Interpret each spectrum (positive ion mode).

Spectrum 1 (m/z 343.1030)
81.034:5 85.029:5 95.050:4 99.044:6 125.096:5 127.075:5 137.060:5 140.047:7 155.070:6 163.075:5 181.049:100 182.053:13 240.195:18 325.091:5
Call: Tentative composition C15H19O9+. This scan alone may not settle the call. Elutes at 187 s.
Annotated peaks: 325.091: C15H17O8+; 181.049: C9H9O4+; 163.075: C10H11O2+; 155.070: C8H11O3+; 137.060: C8H9O2+; 127.075: C7H11O2+; 99.044: C5H7O2+; 85.029: C4H5O2+; 81.034: C5H5O+

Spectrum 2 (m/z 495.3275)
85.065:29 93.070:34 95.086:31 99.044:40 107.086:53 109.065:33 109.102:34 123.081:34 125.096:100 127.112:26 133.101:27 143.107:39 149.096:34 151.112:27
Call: Tentative composition C23H47N2O9+. Another ion of the same compound would help confirm this. Elutes at 257 s.
Annotated peaks: 151.112: C10H15O+; 149.096: C10H13O+; 143.107: C8H15O2+; 133.101: C10H13+; 127.112: C8H15O+; 109.102: C8H13+; 109.065: C7H9O+; 107.086: C8H11+; 99.044: C5H7O2+; 95.086: C7H11+; 93.070: C7H9+; 85.065: C5H9O+

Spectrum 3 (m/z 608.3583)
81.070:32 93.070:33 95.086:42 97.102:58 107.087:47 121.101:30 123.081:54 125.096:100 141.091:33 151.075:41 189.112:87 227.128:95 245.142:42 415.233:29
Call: Fragments with one fitting formula: 141.091 C8H13O2+, 121.101 C9H13+, 97.102 C7H13+, 95.086 C7H11+, 93.070 C7H9+, 81.070 C6H9+. No confident formula. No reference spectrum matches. Elutes at 259 s.

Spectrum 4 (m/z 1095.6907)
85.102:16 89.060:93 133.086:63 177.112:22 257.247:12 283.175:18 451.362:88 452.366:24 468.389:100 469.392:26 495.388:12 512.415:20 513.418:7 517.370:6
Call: Fragments with one fitting formula: 133.086 C6H13O3+, 89.060 C4H9O2+, 85.102 C6H13+. No confident formula. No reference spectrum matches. Elutes at 324 s.

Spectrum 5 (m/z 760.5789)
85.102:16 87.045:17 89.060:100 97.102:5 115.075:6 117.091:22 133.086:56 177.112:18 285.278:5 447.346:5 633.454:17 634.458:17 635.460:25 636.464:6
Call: Likely formula C38H78O13 ([M+NH4]+, ion C38H82NO13+). Elutes at 367 s.
Annotated peaks: 285.278: C18H37O2+; 177.112: C8H17O4+; 133.086: C6H13O3+; 117.091: C6H13O2+; 115.075: C6H11O2+; 97.102: C7H13+; 89.060: C4H9O2+; 87.045: C4H7O2+; 85.102: C6H13+
Chance of each structure for C38H78O13 [M+NH4]+: 0.15 CCCCCCCCCCCCCCOCCOCCOCCOCCOCCOCCOCCOCCOCCOCCOCCOCCO; 0.85 something else

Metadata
Listed for the study as a whole: Homo sapiens, environmental samples
MS platform: Orbitrap (Q-Exactive)
Preparation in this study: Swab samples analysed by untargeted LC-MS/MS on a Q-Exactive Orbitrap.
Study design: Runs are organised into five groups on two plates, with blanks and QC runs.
Material: swab
Repository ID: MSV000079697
